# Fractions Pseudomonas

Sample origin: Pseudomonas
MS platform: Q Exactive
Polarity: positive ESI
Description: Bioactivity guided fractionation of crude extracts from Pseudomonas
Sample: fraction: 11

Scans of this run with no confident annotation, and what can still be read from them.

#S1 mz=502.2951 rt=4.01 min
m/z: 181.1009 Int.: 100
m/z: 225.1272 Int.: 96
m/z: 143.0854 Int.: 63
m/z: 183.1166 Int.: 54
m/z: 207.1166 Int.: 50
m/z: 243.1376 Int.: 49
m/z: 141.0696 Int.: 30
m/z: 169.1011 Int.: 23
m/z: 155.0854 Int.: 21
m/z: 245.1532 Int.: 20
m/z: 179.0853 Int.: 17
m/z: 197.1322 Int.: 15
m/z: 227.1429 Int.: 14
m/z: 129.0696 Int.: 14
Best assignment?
Formula candidates: C32H40NO4+ (score 0.73, explains 97%). Assuming C32H40NO4+: fragments: 245.1532 C16H21O2+, 243.1376 C16H19O2+, 227.1429 C16H19O+, 225.1272 C16H17O+, 207.1166 C16H15+, 197.1322 C15H17+, 183.1166 C14H15+, 181.1009 C14H13+, 179.0853 C14H11+, 169.1011 C13H13+, 155.0854 C12H11+, 143.0854 C11H11+, 141.0696 C11H9+, 129.0696 C10H9+.

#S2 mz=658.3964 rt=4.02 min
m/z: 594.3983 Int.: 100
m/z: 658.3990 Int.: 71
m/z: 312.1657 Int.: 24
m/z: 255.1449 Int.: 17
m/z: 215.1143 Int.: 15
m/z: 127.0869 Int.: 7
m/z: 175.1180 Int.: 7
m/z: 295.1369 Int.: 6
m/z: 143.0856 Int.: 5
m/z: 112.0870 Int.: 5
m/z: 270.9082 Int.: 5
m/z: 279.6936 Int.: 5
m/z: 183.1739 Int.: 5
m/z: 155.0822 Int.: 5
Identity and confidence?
Fragments with one fitting formula: 143.0856 C11H11+, 127.0869 C6H11N2O+.

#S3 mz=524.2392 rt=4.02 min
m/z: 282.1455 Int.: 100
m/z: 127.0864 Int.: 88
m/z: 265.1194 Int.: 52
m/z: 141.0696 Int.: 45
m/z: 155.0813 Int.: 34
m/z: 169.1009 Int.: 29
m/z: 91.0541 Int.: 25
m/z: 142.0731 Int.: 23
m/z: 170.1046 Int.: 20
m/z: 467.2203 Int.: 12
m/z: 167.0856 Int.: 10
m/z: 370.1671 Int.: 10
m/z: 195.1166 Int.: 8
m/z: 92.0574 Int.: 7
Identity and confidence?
Fragments with one fitting formula: 169.1009 C13H13+, 141.0696 C11H9+, 127.0864 C6H11N2O+, 91.0541 C7H7+. Often a marker: 91.0541 (benzyl or tropylium); isomers are possible.

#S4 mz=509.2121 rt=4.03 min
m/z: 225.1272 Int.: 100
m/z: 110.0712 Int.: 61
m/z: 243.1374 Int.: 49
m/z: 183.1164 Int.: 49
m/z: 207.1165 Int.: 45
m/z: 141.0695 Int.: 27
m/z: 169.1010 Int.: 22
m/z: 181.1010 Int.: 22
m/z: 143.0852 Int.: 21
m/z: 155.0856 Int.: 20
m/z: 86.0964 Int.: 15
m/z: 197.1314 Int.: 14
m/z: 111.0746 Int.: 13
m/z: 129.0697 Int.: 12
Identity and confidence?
Fragments with one fitting formula: 169.1010 C13H13+, 155.0856 C12H11+, 143.0852 C11H11+, 141.0695 C11H9+, 129.0697 C10H9+, 110.0712 C5H8N3+, 86.0964 C5H12N+. Often a marker: 110.0712 (histidine immonium); isomers are possible. Formula candidates: C18H34N6O9P+ (score 0.13, explains 96%).

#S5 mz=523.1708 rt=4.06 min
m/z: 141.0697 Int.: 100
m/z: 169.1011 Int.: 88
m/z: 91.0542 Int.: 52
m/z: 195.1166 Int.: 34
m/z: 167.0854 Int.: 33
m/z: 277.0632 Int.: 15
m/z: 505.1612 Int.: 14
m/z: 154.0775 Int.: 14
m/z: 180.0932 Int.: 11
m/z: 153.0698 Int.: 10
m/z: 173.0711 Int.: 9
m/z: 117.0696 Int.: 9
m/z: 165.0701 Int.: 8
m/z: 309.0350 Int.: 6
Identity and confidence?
Mass differences fit H2O to 505.1612. Fragments with one fitting formula: 169.1011 C13H13+, 141.0697 C11H9+, 117.0696 C9H9+, 91.0542 C7H7+. Often a marker: 91.0542 (benzyl or tropylium); isomers are possible. Formula candidates: C27H27N2O9+ (score 0.39, explains 92%).

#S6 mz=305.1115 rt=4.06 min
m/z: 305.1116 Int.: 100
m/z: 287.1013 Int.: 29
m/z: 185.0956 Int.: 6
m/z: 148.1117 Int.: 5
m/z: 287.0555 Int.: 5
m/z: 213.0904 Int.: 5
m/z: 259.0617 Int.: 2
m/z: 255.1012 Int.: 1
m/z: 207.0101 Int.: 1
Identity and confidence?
Mass differences fit H2O to 287.1013. Formula candidates: C15H17N2O5+ (score 0.60, explains 69%); C16H18FN2OS+ (score 0.09, explains 57%). Top candidate: [M+H]+ of C15H16N2O5. Assuming C15H17N2O5+: peaks explained: 287.1013 C15H15N2O4+, 213.0904 C14H13O2+, 185.0956 C13H13O+, 148.1117 C10H14N+.

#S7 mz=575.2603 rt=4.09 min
m/z: 575.2608 Int.: 100 (C32H40NaO8+ precursor)
m/z: 317.1349 Int.: 21 (C16H22NaO5+)
m/z: 299.1260 Int.: 19
m/z: 213.8788 Int.: 3
Best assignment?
Ion formula probably C32H40NaO8+.

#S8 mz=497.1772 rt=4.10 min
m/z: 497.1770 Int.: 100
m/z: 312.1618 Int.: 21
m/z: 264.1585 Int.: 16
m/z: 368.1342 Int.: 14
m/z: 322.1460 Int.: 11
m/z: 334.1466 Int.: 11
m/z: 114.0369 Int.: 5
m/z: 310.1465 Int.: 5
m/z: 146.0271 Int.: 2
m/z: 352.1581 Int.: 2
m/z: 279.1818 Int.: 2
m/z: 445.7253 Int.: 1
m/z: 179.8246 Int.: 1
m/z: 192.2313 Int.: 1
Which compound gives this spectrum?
Mass differences fit C5H7NO3 to 368.1342. Formula candidates: C23H33N2O6S2+ (score 0.14, explains 87%).

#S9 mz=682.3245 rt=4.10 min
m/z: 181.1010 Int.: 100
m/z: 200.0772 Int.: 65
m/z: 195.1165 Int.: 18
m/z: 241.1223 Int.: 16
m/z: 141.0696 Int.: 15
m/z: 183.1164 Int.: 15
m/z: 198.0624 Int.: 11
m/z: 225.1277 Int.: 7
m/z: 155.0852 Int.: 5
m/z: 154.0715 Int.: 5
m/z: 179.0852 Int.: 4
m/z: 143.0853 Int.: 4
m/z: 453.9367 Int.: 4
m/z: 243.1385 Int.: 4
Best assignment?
Fragments with one fitting formula: 155.0852 C12H11+, 141.0696 C11H9+.

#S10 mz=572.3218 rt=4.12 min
m/z: 197.0959 Int.: 100 (C14H13O+)
m/z: 181.1010 Int.: 44 (C14H13+)
m/z: 171.1167 Int.: 30 (C13H15+)
m/z: 199.1114 Int.: 26 (C14H15O+)
m/z: 169.1010 Int.: 24 (C13H13+)
m/z: 235.1326 Int.: 23 (C14H19O3+)
m/z: 141.0696 Int.: 23 (C11H9+)
m/z: 197.1319 Int.: 19 (C15H17+)
m/z: 195.1166 Int.: 19 (C15H15+)
m/z: 155.0854 Int.: 18 (C12H11+)
m/z: 129.0696 Int.: 17 (C10H9+)
m/z: 179.0853 Int.: 16 (C14H11+)
m/z: 183.0804 Int.: 13 (C13H11O+)
m/z: 217.1222 Int.: 12 (C14H17O2+)
Best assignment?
Likely formula C32H42O8 ([M+NH4]+, ion C32H46NO8+).

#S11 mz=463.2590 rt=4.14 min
m/z: 225.1272 Int.: 100 (C16H17O+)
m/z: 221.1283 Int.: 84 (C12H17N2O2+)
m/z: 183.1166 Int.: 54 (C14H15+)
m/z: 207.1166 Int.: 54 (C16H15+)
m/z: 243.1376 Int.: 49 (C16H19O2+)
m/z: 189.1020 Int.: 28 (C11H13N2O+)
m/z: 141.0695 Int.: 26 (C11H9+)
m/z: 155.0853 Int.: 25 (C12H11+)
m/z: 169.1008 Int.: 24 (C13H13+)
m/z: 197.1321 Int.: 18 (C15H17+)
m/z: 181.1011 Int.: 17 (C14H13+)
m/z: 129.0697 Int.: 14 (C10H9+)
m/z: 143.0852 Int.: 13 (C11H11+)
m/z: 179.0852 Int.: 13 (C14H11+)
Annotation?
Ion formula probably C28H35N2O4+.

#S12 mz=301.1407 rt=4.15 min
m/z: 301.1403 Int.: 100 (C16H22NaO4+ precursor)
m/z: 257.1510 Int.: 34 (C15H22NaO2+)
m/z: 226.2165 Int.: 22
m/z: 285.9461 Int.: 5
m/z: 284.2214 Int.: 2
m/z: 215.8414 Int.: 1
m/z: 122.1345 Int.: 1
m/z: 205.0778 Int.: 1
m/z: 167.1058 Int.: 1
m/z: 76.0568 Int.: 1
Best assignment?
Ion formula probably C16H22NaO4+.

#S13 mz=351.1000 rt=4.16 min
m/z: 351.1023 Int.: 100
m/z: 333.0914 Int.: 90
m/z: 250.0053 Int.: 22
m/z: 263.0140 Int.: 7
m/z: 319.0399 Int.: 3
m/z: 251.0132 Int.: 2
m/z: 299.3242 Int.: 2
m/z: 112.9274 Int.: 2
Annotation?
Formula candidates: C19H16ClN4O+ (score 0.65, explains 80%). Top candidate: [M+H]+ of C19H15ClN4O.

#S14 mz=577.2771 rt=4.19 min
m/z: 577.2766 Int.: 100 (C32H42NaO8+ precursor)
m/z: 317.1351 Int.: 13 (C16H22NaO5+)
m/z: 299.1242 Int.: 12 (C16H20NaO4+)
m/z: 301.1396 Int.: 12 (C16H22NaO4+)
m/z: 319.1516 Int.: 11 (C16H24NaO5+)
m/z: 545.2466 Int.: 4
m/z: 255.0988 Int.: 2 (C14H16NaO3+)
m/z: 158.0437 Int.: 1
Identity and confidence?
Likely formula C32H42O8 ([M+Na]+, ion C32H42NaO8+). This ion alone may not settle the call.

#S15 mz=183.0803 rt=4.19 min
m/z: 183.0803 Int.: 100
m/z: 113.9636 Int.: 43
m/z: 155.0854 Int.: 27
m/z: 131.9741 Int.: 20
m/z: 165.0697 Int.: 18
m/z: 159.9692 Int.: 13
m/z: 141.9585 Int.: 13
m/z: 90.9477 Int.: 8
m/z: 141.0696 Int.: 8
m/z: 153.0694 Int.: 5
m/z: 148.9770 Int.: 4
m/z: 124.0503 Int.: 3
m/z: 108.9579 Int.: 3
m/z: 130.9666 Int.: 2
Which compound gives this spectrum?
The ion is C13H11O+.

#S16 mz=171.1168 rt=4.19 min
m/z: 129.0697 Int.: 100 (C10H9+)
m/z: 171.1167 Int.: 64 (C13H15+ precursor)
m/z: 89.0710 Int.: 31
m/z: 88.9526 Int.: 28
m/z: 143.0853 Int.: 27 (C11H11+)
m/z: 106.9630 Int.: 7
m/z: 117.0698 Int.: 7 (C9H9+)
m/z: 91.0542 Int.: 6 (C7H7+)
m/z: 83.0856 Int.: 6 (C6H11+)
m/z: 93.0696 Int.: 3
m/z: 115.0542 Int.: 3
m/z: 128.0618 Int.: 2
m/z: 93.0539 Int.: 1
m/z: 142.0767 Int.: 1
Annotation?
The ion is C13H15+. This scan alone may not settle the call.

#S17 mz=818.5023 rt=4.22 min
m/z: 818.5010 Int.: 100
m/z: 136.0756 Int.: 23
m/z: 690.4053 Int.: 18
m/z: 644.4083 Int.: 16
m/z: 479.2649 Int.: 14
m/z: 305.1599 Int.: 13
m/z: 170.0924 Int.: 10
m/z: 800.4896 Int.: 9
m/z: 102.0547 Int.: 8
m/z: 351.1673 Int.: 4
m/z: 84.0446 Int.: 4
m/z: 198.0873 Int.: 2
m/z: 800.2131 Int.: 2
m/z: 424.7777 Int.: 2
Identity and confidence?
Mass differences fit H2O to 800.4896. Fragments with one fitting formula: 136.0756 C8H10NO+, 102.0547 C4H8NO2+, 84.0446 C4H6NO+. Often a marker: 136.0756 (tyrosine immonium), 84.0446 (glutamate or glutamine fragment); isomers are possible.

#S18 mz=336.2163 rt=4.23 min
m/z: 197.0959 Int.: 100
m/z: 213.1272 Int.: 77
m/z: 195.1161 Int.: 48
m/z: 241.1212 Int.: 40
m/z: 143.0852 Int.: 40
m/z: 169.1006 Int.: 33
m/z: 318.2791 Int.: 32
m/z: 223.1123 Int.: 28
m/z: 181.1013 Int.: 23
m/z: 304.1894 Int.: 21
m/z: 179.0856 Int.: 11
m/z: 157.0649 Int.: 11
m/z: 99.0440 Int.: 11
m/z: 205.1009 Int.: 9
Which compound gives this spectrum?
Mass differences fit CH4O to 304.1894. Fragments with one fitting formula: 143.0852 C11H11+, 99.0440 C5H7O2+. Formula candidates: C19H30NO4+ (score 0.22, explains 57%).

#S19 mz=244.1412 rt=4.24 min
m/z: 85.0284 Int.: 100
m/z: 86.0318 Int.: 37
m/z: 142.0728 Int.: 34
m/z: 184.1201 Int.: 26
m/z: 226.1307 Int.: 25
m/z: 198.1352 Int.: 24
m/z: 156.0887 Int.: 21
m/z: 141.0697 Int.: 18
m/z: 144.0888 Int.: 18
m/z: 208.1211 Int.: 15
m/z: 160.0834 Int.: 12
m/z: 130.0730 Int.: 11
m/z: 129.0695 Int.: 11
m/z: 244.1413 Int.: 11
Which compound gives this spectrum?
The ion is C16H19O2+. The selected precursor is its M+1 isotope peak.

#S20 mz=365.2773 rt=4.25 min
m/z: 365.2770 Int.: 100 (C19H38N2NaO3+ precursor)
m/z: 307.2713 Int.: 66 (C17H36N2NaO+)
m/z: 262.2140 Int.: 53 (C15H29NNaO+)
m/z: 126.0523 Int.: 45 (C4H9NNaO2+)
m/z: 240.2320 Int.: 33 (C15H30NO+)
m/z: 185.8098 Int.: 3
m/z: 209.8494 Int.: 3
m/z: 161.8703 Int.: 2
m/z: 127.9824 Int.: 2
Annotation?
[M+Na]+ of C19H38N2O3; probably Lauramidopropyl betaine, CCCCCCCCCCCC(=O)NCCC[N+](C)(C)CC(=O)[O-] or a near isomer. Class: Carboxylic acids and derivatives.
Structure candidates for C19H38N2O3 [M+Na]+, most likely first: Lauramidopropyl betaine, CCCCCCCCCCCC(=O)NCCC[N+](C)(C)CC(=O)[O-] (0.78); something else (0.22)

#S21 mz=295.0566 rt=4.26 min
m/z: 295.0562 Int.: 100 (C13H15N2O2S2+ precursor)
m/z: 130.0319 Int.: 86 (C5H8NOS+)
m/z: 142.0320 Int.: 54 (C6H8NOS+)
m/z: 176.0197 Int.: 45 (C6H10NOS2+)
m/z: 114.0372 Int.: 14 (C5H8NS+)
m/z: 175.0865 Int.: 9 (C10H11N2O+)
m/z: 190.0320 Int.: 9 (C10H8NOS+)
m/z: 221.0741 Int.: 6 (C11H13N2OS+)
m/z: 88.0215 Int.: 6 (C3H6NS+)
m/z: 249.0690 Int.: 6 (C12H13N2O2S+)
m/z: 90.9764 Int.: 2
m/z: 100.0220 Int.: 2
m/z: 109.1013 Int.: 2
m/z: 102.0367 Int.: 1
What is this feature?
Likely formula C13H14N2O2S2 ([M+H]+, ion C13H15N2O2S2+).
Structure candidates for C13H14N2O2S2 [M+H]+, most likely first: CN1C(=O)CSC1C1CSC(c2ccccc2O)=N1 (in silico) (0.19); something else (0.81)

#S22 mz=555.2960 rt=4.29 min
m/z: 197.0958 Int.: 100 (C14H13O+)
m/z: 181.1008 Int.: 26 (C14H13+)
m/z: 235.1326 Int.: 19 (C14H19O3+)
m/z: 197.1321 Int.: 19 (C15H17+)
m/z: 169.1013 Int.: 17 (C13H13+)
m/z: 171.1169 Int.: 15 (C13H15+)
m/z: 272.0919 Int.: 14
m/z: 179.0847 Int.: 14 (C14H11+)
m/z: 195.1168 Int.: 13 (C15H15+)
m/z: 141.0699 Int.: 11 (C11H9+)
m/z: 105.0696 Int.: 10 (C8H9+)
m/z: 143.0854 Int.: 8 (C11H11+)
m/z: 316.0828 Int.: 8
m/z: 129.0696 Int.: 8 (C10H9+)
What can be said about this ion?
Ion formula probably C32H43O8+.

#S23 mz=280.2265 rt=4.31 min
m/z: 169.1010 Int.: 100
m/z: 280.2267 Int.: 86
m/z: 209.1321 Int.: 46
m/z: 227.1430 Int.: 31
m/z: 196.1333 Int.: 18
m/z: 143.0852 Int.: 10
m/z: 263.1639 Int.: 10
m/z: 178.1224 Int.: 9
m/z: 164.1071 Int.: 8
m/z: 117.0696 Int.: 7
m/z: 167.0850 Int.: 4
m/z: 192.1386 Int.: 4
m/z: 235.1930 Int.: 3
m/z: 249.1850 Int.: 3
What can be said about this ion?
The ion is C17H30NO2+. This scan alone may not settle the call. Much of the strong signal is not assigned to this ion.

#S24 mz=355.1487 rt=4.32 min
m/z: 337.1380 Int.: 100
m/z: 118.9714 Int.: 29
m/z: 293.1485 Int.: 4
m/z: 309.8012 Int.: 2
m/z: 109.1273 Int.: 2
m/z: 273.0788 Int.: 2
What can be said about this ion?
Mass differences fit H2O to 337.1380. Formula candidates: C18H28O3PS+ (score 0.61, explains 81%).

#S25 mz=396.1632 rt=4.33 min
m/z: 396.1624 Int.: 100 (C23H26NO3S+ precursor)
m/z: 137.0054 Int.: 25 (C7H5OS+)
m/z: 260.1643 Int.: 13 (C16H22NO2+)
m/z: 173.0596 Int.: 11 (C11H9O2+)
m/z: 277.1248 Int.: 11 (C16H21O2S+)
m/z: 120.0443 Int.: 11 (C7H6NO+)
m/z: 244.1456 Int.: 10 (C16H20O2+•)
m/z: 362.1747 Int.: 9 (C23H24NO3+)
m/z: 176.0704 Int.: 7 (C10H10NO2+)
m/z: 193.0315 Int.: 4 (C10H9O2S+)
m/z: 160.0516 Int.: 3 (C10H8O2+•)
m/z: 175.0630 Int.: 3
m/z: 231.1373 Int.: 3 (C15H19O2+)
m/z: 187.1472 Int.: 3 (C14H19+)
What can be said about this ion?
Likely formula C23H25NO3S ([M+H]+, ion C23H26NO3S+).

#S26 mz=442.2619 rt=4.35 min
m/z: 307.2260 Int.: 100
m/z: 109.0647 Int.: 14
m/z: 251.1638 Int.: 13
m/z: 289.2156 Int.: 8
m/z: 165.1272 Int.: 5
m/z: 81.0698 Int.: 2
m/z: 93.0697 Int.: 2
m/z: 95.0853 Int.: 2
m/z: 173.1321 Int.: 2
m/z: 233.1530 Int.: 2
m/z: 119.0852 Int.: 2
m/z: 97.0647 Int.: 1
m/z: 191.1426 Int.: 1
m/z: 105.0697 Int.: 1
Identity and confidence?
Formula candidates: C23H40NO5S+ (score 0.89, explains 100%). Top candidate: [M+H]+ of C23H39NO5S. Assuming C23H40NO5S+: fragments: 307.2260 C19H31O3+, 289.2156 C19H29O2+, 251.1638 C15H23O3+, 165.1272 C11H17O+, 109.0647 C7H9O+.

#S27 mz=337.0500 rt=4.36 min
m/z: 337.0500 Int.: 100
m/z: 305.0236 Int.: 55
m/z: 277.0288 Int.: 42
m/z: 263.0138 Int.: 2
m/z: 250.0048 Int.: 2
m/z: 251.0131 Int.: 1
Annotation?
Mass differences fit CH4O to 305.0236, C2H4O2 to 277.0288. Formula candidates: C16H15Cl2N2O2+ (score 0.49, explains 100%); C17H14NaO4S+ (score 0.09, explains 100%).

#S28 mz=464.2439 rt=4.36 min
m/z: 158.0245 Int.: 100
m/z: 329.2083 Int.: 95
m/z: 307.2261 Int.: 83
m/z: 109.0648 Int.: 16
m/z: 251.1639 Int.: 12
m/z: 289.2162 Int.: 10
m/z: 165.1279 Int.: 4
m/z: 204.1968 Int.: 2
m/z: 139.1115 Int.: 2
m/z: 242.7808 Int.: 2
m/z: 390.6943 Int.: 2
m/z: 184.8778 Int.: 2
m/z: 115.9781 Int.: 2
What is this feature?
Fragments with one fitting formula: 109.0648 C7H9O+. Formula candidates: C23H39NNaO5S+ (score 0.17, explains 88%).

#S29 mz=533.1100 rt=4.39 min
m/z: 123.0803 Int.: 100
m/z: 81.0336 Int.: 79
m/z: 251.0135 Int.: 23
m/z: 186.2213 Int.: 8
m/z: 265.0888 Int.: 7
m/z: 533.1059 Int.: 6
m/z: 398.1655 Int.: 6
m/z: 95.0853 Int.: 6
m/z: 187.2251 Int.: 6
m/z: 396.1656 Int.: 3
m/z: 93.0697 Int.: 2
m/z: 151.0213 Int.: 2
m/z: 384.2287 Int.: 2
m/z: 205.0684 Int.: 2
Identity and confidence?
Formula candidates: C17H29N2O13S2+ (score 0.63, explains 83%). Top candidate: [M+H]+ of C17H28N2O13S2. Assuming C17H29N2O13S2+: assigned ions: 398.1655 C15H28NO11+, 265.0888 C14H17O3S+, 251.0135 C6H7N2O9+, 123.0803 C8H11O+, 95.0853 C7H11+, 81.0336 C5H5O+.
